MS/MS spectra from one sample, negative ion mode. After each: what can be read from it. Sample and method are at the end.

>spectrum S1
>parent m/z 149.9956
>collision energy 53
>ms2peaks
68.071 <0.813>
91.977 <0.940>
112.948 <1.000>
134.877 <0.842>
Reads as inorganic or metal-containing ion. Retention time: 20.6 min.

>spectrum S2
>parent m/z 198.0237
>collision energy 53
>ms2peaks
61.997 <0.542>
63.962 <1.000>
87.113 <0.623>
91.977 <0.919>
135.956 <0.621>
Reads as inorganic or metal-containing ion. Retention time: 20.2 min.

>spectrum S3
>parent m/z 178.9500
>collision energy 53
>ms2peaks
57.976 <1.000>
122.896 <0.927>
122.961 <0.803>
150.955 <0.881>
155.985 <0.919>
Reads as inorganic or metal-containing ion. The spectrum may be mixed. Retention time: 20.4 min.

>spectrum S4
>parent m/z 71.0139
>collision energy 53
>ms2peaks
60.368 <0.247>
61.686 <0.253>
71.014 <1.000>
Tentative composition C3H3O2-. This ion alone may not settle the call. Retention time: 20.4 min.

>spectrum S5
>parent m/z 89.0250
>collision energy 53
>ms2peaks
71.014 <0.023> (C3H3O2-)
72.993 <0.005> (C2HO3-)
87.009 <0.021>
89.025 <1.000> (C3H5O3- (precursor))
Ion C3H5O3-, likely [M-H]- of C3H6O3; structure open. Retention time: 20.5 min.
Possible structures for C3H6O3 [M-H]- (probability): 17% Lactic acid, CC(O)C(=O)O; 8% 1,1-dihydroxypropan-2-one, CC(=O)C(O)O; 6% Dihydroxyacetone, O=C(CO)CO; 5% prop-2-ene-1,1,2-triol, C=C(O)C(O)O; 4% 3,3-dihydroxypropanal, O=CCC(O)O; 60% none of these

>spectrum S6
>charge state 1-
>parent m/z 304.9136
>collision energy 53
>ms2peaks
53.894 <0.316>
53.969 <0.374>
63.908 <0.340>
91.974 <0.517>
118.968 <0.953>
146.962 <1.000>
Reads as inorganic or metal-containing ion. Retention time: 20.0 min.

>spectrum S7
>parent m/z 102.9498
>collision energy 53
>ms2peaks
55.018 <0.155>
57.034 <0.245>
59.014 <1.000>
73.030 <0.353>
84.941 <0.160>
No confident match or formula. The spectrum may be mixed. Retention time: 20.8 min.

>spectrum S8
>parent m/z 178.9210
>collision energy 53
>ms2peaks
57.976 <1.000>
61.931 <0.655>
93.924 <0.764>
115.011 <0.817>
Reads as inorganic or metal-containing ion. The spectrum may be mixed. Retention time: 20.7 min.

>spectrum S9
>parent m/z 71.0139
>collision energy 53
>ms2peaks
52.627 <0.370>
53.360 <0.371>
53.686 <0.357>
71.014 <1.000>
Tentative composition C3H3O2-. This ion alone may not settle the call. Much of the strong signal is not assigned to this ion. Retention time: 20.0 min.

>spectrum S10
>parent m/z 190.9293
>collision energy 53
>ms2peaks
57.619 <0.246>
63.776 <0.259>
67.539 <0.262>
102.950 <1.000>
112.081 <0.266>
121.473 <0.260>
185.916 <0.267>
Reads as inorganic or metal-containing ion. A better scan would help confirm this. Retention time: 20.9 min.

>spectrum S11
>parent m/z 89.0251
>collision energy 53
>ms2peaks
71.014 <0.021> (C3H3O2-)
72.993 <0.005> (C2HO3-)
87.009 <0.020>
89.025 <1.000> (C3H5O3- (precursor))
Ion C3H5O3-, likely [M-H]- of C3H6O3; structure open. Retention time: 20.9 min.
Possible structures for C3H6O3 [M-H]- (probability): 17% Lactic acid, CC(O)C(=O)O; 8% 1,1-dihydroxypropan-2-one, CC(=O)C(O)O; 6% Dihydroxyacetone, O=C(CO)CO; 5% prop-2-ene-1,1,2-triol, C=C(O)C(O)O; 4% 3,3-dihydroxypropanal, O=CCC(O)O; 60% none of these

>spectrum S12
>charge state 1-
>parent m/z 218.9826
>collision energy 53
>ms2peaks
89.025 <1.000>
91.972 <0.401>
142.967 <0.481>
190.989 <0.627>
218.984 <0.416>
Reads as inorganic or metal-containing ion. A better scan would help confirm this. Retention time: 20.2 min.

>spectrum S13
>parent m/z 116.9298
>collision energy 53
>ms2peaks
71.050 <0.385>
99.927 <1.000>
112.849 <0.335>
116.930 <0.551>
Reads as inorganic or metal-containing ion. A better scan would help confirm this. The spectrum may be mixed. Retention time: 20.7 min.

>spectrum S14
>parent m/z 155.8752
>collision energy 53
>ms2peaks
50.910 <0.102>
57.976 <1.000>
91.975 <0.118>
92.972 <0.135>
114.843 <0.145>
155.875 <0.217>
Reads as inorganic or metal-containing ion. Retention time: 20.6 min.

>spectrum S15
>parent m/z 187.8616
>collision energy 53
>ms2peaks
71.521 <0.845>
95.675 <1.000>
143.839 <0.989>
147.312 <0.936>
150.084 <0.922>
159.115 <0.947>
Reads as inorganic or metal-containing ion. A better scan would help confirm this. Retention time: 20.7 min.

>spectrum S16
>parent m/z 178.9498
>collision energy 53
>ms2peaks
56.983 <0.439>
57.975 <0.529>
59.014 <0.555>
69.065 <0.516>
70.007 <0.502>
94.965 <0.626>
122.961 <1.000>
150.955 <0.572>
Reads as inorganic or metal-containing ion. The spectrum may be mixed. Retention time: 20.0 min.

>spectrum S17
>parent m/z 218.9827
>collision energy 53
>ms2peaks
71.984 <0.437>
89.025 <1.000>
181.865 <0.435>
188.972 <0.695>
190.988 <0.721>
Reads as inorganic or metal-containing ion. A better scan would help confirm this. Retention time: 20.6 min.

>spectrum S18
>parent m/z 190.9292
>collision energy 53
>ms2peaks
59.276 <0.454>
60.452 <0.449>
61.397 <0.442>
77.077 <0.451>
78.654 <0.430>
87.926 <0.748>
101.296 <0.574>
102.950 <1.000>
Reads as inorganic or metal-containing ion. A better scan would help confirm this. Retention time: 20.5 min.

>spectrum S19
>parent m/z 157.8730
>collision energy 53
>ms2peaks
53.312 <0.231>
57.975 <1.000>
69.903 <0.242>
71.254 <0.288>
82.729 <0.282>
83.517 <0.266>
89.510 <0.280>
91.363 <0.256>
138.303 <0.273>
Reads as inorganic or metal-containing ion. A better scan would help confirm this. Retention time: 20.6 min.

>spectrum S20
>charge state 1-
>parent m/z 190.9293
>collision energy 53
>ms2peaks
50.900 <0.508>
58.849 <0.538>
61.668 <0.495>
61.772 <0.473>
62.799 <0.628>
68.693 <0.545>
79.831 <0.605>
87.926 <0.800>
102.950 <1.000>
Reads as inorganic or metal-containing ion. A better scan would help confirm this. Retention time: 20.1 min.

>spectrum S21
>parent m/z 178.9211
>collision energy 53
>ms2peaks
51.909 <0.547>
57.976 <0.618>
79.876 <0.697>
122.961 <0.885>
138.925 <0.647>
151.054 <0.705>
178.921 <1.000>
Reads as inorganic or metal-containing ion. The spectrum may be mixed. Retention time: 20.3 min.

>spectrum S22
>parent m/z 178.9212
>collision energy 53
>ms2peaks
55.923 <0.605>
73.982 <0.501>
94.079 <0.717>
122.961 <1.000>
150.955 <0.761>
Reads as inorganic or metal-containing ion. The spectrum may be mixed. Retention time: 20.0 min.

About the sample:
Species: Rattus norvegicus
MS platform: Thermo Q Exactive Orbitrap
Study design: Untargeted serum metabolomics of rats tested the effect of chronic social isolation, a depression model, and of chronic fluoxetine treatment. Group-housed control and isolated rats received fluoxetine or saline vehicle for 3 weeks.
This injection: health: control (group housed); material: serum; treatment: vehicle (saline); time: 3 weeks treatment; group: Control
Dataset: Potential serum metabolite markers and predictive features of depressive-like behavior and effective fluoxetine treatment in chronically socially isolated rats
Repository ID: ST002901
